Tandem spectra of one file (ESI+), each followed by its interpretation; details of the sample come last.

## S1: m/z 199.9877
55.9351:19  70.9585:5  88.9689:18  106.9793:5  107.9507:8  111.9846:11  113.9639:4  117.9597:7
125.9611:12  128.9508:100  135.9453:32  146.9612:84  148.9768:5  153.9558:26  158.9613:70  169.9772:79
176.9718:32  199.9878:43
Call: Reads as inorganic or metal-containing ion. (p = 0.80). RT = 9.0 min

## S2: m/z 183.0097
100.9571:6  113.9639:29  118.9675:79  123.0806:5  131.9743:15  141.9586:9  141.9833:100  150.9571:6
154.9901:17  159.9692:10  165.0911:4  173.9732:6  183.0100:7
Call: Reads as inorganic or metal-containing ion. (p = 0.80). RT = 9.0 min

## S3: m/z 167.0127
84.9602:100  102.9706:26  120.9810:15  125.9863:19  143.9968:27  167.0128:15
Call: Reads as inorganic or metal-containing ion. (p = 0.80). RT = 9.0 min

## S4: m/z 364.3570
54.9871:2  58.9879:3  66.0838:3  72.0814:53[C4H10N+]  86.0969:13[C5H12N+]  95.0860:4[C7H11+]  104.1413:3  119.8354:3
136.8954:3  147.0804:7  163.8706:3  196.2055:4[C13H26N+]  220.8473:10  220.8609:12  241.7337:3  364.3573:100[precursor]
Call: Tentative composition C24H46NO+. (p = 0.83). RT = 9.0 min

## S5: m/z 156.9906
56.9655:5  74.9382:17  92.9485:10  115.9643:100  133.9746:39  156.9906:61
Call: Reads as inorganic or metal-containing ion. (p = 0.80). RT = 9.1 min

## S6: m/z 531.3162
50.9969:8  52.0590:8  73.0048:9  93.0701:9[C7H9+]  95.0498:9[C6H7O+]  95.0857:8[C7H11+]  121.1010:9[C9H13+]  123.0801:10[C8H11O+]
123.1172:8[C9H15+]  135.1170:10[C10H15+]  140.0109:8  151.1117:14[C10H15O+]  161.1320:10[C12H17+]  190.9638:10  192.0379:9  277.2160:72[C18H29O2+]
302.1983:9  351.2530:100[C21H35O4+]
Call: A weak lead: MGMG 18:3;O, C27H46O10, [M+H]+. (p = 0.57). RT = 9.1 min

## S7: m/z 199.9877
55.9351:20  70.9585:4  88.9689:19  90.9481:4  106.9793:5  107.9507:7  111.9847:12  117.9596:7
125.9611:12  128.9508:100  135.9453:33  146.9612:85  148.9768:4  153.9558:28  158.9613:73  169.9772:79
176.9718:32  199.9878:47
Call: Reads as inorganic or metal-containing ion. (p = 0.80). RT = 9.1 min

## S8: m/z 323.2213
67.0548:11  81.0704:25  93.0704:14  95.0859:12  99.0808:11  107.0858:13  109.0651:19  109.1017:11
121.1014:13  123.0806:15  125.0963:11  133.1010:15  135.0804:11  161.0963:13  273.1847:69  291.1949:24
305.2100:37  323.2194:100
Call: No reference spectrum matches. No formula scored well. Precursor loses CH4O to 291.1949. RT = 9.1 min

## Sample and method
Species named by the depositors: Synechococcus and Environmental
Instrument: Q-Exactive HF
Preparation in this study: DOM extracted on PPL solid phase; LC-MS/MS on Q-Exactive HF in positive mode, data-dependent MS2.
Study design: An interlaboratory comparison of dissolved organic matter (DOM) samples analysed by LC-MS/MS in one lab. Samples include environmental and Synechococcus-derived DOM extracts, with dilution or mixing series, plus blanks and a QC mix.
Method: Q-Exactive HF, positive mode, MS2
Data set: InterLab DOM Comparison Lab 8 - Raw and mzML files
Tags: InterLab DOM Samples
Repository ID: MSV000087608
